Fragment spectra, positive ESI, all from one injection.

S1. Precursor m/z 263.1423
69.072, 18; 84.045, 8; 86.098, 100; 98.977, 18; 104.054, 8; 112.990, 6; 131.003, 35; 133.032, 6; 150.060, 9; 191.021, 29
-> Ion formula C11H23N2O3S+; adduct and structure open. This scan alone may not settle the call. Much of the strong signal is not assigned to this ion. It comes off at 3.0 min.

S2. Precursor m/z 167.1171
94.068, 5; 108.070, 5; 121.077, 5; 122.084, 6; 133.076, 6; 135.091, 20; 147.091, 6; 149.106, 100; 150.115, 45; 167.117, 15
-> Tentative composition C9H15N2O+. This scan alone may not settle the call. It comes off at 2.9 min.

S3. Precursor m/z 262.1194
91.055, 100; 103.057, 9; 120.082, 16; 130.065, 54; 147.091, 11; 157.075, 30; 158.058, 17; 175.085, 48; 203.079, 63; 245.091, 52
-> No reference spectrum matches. No confident formula. By mass alone: 130.065 C9H8N+, 120.082 C8H10N+, 91.055 C7H7+. Commonly read as 130.065 (indole methylene), 120.082 (phenylalanine immonium), 91.055 (benzyl or tropylium), though other structures fit. It comes off at 3.1 min.

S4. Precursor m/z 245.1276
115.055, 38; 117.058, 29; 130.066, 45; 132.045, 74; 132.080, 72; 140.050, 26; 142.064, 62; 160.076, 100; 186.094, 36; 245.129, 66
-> Ion C14H17N2O2+, likely [M+H]+ of C14H16N2O2; structure open. (p = 0.78). It comes off at 2.9 min.
Assigned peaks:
  115.055: C9H7+
  117.058: C8H7N+•
  130.066: C9H8N+
  132.045: C8H6NO+
  140.050: C10H6N+
  160.076: C10H10NO+ loss of C4H7NO
  245.129: C14H17N2O2+ precursor

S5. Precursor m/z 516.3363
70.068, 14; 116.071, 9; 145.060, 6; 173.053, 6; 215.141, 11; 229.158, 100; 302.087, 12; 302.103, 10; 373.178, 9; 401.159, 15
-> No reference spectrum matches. No confident formula. By mass alone: 145.060 C5H9N2O3+, 116.071 C5H10NO2+. It comes off at 2.8 min.

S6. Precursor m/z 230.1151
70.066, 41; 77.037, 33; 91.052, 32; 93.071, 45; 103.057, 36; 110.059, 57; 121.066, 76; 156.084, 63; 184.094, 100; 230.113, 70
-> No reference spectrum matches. No confident formula. By mass alone: 93.071 C7H9+, 70.066 C4H8N+. Commonly read as 70.066 (proline immonium), though other structures fit. It comes off at 3.1 min.

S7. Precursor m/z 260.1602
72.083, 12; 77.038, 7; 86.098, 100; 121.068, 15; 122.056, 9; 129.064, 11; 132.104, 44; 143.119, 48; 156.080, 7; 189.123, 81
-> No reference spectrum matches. Candidate ion formulas, none certain: C11H22N3O4+ (score 0.18, explains 44%). By mass alone: 143.119 C7H15N2O+, 86.098 C5H12N+. Commonly read as 86.098 (leucine or isoleucine immonium), though other structures fit. It comes off at 3.1 min.

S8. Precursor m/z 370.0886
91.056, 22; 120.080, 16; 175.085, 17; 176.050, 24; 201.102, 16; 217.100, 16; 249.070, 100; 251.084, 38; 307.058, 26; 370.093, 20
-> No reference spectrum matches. Candidate ion formulas, none certain: C15H20N3O4S2+ (score 0.39, explains 91%). By mass alone: 120.080 C8H10N+. Commonly read as 120.080 (phenylalanine immonium), though other structures fit. It comes off at 3.0 min.

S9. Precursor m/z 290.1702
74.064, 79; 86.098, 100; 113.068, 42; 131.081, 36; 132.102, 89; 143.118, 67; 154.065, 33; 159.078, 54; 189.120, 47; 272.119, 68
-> Ion C12H24N3O5+, likely [M+H]+ of C12H23N3O5; structure open. It comes off at 3.2 min.

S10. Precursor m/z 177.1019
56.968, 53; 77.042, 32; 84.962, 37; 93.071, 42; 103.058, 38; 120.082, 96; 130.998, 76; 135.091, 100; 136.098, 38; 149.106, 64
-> Ion C10H13N2O+, likely [M+H]+ of C10H12N2O; structure open. It comes off at 3.0 min.

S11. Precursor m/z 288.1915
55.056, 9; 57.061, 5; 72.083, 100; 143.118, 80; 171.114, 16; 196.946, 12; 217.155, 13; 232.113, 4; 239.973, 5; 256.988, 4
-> Ion formula C13H26N3O4+; adduct and structure open. This scan alone may not settle the call. It comes off at 2.8 min.

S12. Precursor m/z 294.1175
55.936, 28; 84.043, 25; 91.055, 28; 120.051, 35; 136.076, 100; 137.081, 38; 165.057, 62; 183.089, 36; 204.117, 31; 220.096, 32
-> Tentative composition C14H17N2O5+. The selected precursor is its M+1 isotope peak. (p = 0.65). It comes off at 2.9 min.

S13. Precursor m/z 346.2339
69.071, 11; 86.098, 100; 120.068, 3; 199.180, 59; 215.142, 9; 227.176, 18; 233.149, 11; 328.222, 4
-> Ion formula C16H32N3O5+; adduct and structure open. Much of the strong signal is not assigned to this ion. It comes off at 3.1 min.

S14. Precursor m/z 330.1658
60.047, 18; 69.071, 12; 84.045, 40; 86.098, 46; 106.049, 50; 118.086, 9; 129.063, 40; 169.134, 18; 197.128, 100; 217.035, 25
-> Ion formula C14H24N3O6+; adduct and structure open. This scan alone may not settle the call. (p = 0.96). It comes off at 3.0 min.
Assigned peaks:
  84.045: C4H6NO+
  106.049: C3H8NO3+
  118.086: C5H12NO2+
  169.134: C9H17N2O+
  197.128: C10H17N2O2+

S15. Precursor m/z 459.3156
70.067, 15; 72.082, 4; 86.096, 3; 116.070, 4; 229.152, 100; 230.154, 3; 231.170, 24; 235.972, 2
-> Tentative composition C22H43N4O6+. This spectrum alone may not be enough to confirm it. It comes off at 2.8 min.

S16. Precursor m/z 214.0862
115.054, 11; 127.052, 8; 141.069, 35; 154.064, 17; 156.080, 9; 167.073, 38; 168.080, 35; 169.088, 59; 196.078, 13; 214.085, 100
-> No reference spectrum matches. No confident formula. By mass alone: 115.054 C9H7+. It comes off at 3.2 min.

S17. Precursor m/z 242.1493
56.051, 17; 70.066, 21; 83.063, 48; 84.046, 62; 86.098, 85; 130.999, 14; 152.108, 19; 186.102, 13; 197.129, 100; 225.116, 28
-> Ion formula C11H20N3O3+; adduct and structure open. This scan alone may not settle the call. Much of the strong signal is not assigned to this ion. It comes off at 3.1 min.

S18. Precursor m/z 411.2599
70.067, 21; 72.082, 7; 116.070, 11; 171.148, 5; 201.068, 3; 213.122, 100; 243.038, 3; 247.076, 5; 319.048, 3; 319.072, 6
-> Tentative composition C20H35N4O5+. This spectrum alone may not be enough to confirm it. (p = 0.55). It comes off at 3.2 min.
Chance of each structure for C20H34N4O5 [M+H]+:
  CC(C)C(N)C(=O)NC(C(=O)N1CCCC1C(=O)N1CCCC1C(=O)O)C(C)C (0.34)
  something else (0.66)
Assigned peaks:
  72.082: C4H10N+
  116.070: C5H10NO2+
  213.122: C10H17N2O3+

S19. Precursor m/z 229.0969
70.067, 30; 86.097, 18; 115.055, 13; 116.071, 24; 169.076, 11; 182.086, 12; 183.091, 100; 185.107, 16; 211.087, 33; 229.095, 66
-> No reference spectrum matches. No confident formula. Precursor loses H2O to 211.087, CO2 to 185.107, CH2O2 to 183.091, C2H4O2 to 169.076. By mass alone: 115.055 C9H7+, 86.097 C5H12N+. Commonly read as 86.097 (leucine or isoleucine immonium), though other structures fit. It comes off at 3.0 min.

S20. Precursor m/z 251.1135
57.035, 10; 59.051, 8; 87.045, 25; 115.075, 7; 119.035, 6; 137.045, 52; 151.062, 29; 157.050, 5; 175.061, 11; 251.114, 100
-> Ion C11H15N4O3+, likely [M+H]+ of C11H14N4O3; structure open. (p = 0.87). It comes off at 3.1 min.
Chance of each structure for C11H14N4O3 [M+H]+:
  Aristeromycin M, CC1CC(n2cnc3c(=O)[nH]cnc32)C(O)C1O (0.06)
  CC1CC(n2cnc3c(=O)[nH]cnc32)OC1CO (0.06)
  CC1CC(CO)OC1n1cnc2c(=O)[nH]cnc21 (0.04)
  something else (0.84)
Assigned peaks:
  87.045: C4H7O2+
  115.075: C6H11O2+
  119.035: C5H3N4+
  137.045: C5H5N4O+
  151.062: C6H7N4O+
  157.050: C8H5N4+ loss of C3H10O3
  175.061: C8H7N4O+ loss of C3H8O2
  251.114: C11H15N4O3+ precursor

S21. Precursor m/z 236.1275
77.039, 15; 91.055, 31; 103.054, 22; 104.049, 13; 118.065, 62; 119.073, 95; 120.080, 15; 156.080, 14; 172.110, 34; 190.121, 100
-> Ion C13H18NO3+, likely [M+H]+ of C13H17NO3; structure open. Class: Carboxylic acids and derivatives. (p = 0.92). It comes off at 3.1 min.
Chance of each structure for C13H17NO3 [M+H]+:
  CC(=O)C(C)NC(Cc1ccccc1)C(=O)O (in silico) (0.19)
  something else (0.81)
Assigned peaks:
  77.039: C6H5+
  91.055: C7H7+
  103.054: C8H7+
  104.049: C7H6N+
  118.065: C8H8N+
  119.073: C8H9N+•
  120.080: C8H10N+
  156.080: C11H10N+ loss of C2H8O3

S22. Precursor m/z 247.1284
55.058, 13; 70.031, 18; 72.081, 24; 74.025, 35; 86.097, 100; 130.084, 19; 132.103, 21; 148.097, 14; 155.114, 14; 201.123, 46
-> Ion C10H19N2O5+, likely [M+H]+ of C10H18N2O5; structure open. Class: Carboxylic acids and derivatives. (p = 0.85). It comes off at 2.9 min.
Chance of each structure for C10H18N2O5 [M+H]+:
  Asp-Ile, CCC(C)C(NC(=O)C(N)CC(=O)O)C(=O)O (0.15)
  beta-Aspartylleucine, CC(C)CC(NC(=O)CC(N)C(=O)O)C(=O)O (0.10)
  Leu-Asp, CC(C)CC(N)C(=O)NC(CC(=O)O)C(=O)O (0.04)
  something else (0.71)
Assigned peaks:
  72.081: C4H10N+
  86.097: C5H12N+
  132.103: C6H14NO2+
  148.097: C6H14NO3+ loss of C4H5NO2
  201.123: C9H17N2O3+ loss of CH2O2

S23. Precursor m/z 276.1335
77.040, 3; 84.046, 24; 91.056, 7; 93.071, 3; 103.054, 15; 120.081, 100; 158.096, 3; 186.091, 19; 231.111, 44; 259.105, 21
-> Tentative composition C14H18N3O3+. This ion alone may not settle the call. (p = 0.81). It comes off at 3.1 min.
Assigned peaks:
  103.054: C8H7+
  120.081: C8H10N+
  186.091: C12H12NO+ loss of C2H6N2O2

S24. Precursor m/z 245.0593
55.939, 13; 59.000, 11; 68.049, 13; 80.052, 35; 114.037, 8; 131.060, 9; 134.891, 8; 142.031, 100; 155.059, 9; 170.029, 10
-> Ion C9H13N2O4S+, likely [M+H]+ of C9H12N2O4S; structure open. Class: Carboxylic acids and derivatives. This scan alone may not settle the call. (p = 0.86). It comes off at 2.9 min.
Chance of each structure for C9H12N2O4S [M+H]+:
  O=C(O)CNC(=O)C1CSC2CCC(=O)N21 (in silico) (0.08)
  O=C(O)CNC(=O)C12CCC(=O)N1CCS2 (in silico) (0.04)
  something else (0.88)
Assigned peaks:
  68.049: C4H6N+
  114.037: C5H8NS+
  131.060: C8H7N2+
  142.031: C6H8NOS+

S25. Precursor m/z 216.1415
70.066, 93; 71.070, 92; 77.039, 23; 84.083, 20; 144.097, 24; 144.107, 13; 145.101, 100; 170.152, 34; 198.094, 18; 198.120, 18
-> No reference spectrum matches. No confident formula. It comes off at 2.9 min.

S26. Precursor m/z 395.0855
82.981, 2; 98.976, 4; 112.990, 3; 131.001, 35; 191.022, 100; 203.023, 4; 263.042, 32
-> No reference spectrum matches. Candidate ion formulas, none certain: C12H19N4O9S+ (score 0.12, explains 92%). Precursor loses C5H8O4 to 263.042. It comes off at 3.0 min.

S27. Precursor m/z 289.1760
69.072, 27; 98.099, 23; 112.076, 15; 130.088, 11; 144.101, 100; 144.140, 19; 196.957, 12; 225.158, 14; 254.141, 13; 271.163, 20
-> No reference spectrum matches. Candidate ion formulas, none certain: C13H25N2O5+ (score 0.68, explains 33%). The first would be C13H24N2O5 as [M+H]+. Assuming C13H25N2O5+: fragments: 144.101 C7H14NO2+, 112.076 C6H10NO+. It comes off at 2.9 min.

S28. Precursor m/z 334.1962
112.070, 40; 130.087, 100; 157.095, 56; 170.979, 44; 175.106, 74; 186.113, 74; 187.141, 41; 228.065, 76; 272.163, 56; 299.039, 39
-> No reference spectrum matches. No confident formula. It comes off at 2.9 min.

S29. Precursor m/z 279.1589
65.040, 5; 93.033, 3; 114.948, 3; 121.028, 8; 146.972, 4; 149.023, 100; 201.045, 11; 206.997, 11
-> [M+H]+ of C16H22O4; a weak lead is Dibutyl phthalate, CCCCOC(=O)c1ccccc1C(=O)OCCCC or something close to it. Class: Benzene and substituted derivatives. (p = 0.63). It comes off at 3.0 min.
Chance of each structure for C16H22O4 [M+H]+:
  Octyl hydrogen phthalate, CCCCCCCCOC(=O)c1ccccc1C(=O)O (0.30)
  Dibutyl phthalate, CCCCOC(=O)c1ccccc1C(=O)OCCCC (0.11)
  Diisobutyl phthalate, CC(C)COC(=O)c1ccccc1C(=O)OCC(C)C (0.05)
  Butyl isobutyl phthalate, CCCCOC(=O)c1ccccc1C(=O)OCC(C)C (0.04)
  something else (0.50)
Assigned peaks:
  121.028: C7H5O2+
  149.023: C8H5O3+

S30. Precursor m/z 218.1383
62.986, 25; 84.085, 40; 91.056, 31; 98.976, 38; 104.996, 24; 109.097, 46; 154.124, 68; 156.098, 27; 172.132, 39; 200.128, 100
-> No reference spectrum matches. No confident formula. Precursor loses H2O to 200.128. It comes off at 2.9 min.

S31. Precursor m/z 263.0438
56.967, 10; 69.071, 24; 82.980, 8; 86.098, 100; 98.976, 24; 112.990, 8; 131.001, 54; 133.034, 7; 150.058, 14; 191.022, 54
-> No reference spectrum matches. No confident formula. Precursor loses C5H8O4 to 131.001. It comes off at 3.0 min.

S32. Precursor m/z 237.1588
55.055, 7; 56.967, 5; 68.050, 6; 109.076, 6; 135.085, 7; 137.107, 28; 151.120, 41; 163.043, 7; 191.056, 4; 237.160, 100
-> Tentative composition C13H21N2O2+. It comes off at 2.9 min.

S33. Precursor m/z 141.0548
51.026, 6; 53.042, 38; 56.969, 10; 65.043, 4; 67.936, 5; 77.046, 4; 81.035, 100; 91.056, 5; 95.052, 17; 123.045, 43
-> Tentative composition C7H9O3+. This ion alone may not settle the call. Much of the strong signal is not assigned to this ion. It comes off at 2.9 min.

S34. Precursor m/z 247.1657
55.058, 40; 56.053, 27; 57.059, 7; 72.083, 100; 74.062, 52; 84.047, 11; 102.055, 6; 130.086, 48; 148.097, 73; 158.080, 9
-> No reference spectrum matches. No confident formula. By mass alone: 148.097 C6H14NO3+, 102.055 C4H8NO2+. It comes off at 3.0 min.

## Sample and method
Source given for the study: vinegar
Mass spectrometer: Agilent 5977B,  TripleTOF5600
Sample metadata: material: commercial vinegar
Study: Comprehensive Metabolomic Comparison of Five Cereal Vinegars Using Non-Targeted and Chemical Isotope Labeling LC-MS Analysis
Tags: GC-MS, LC-MS
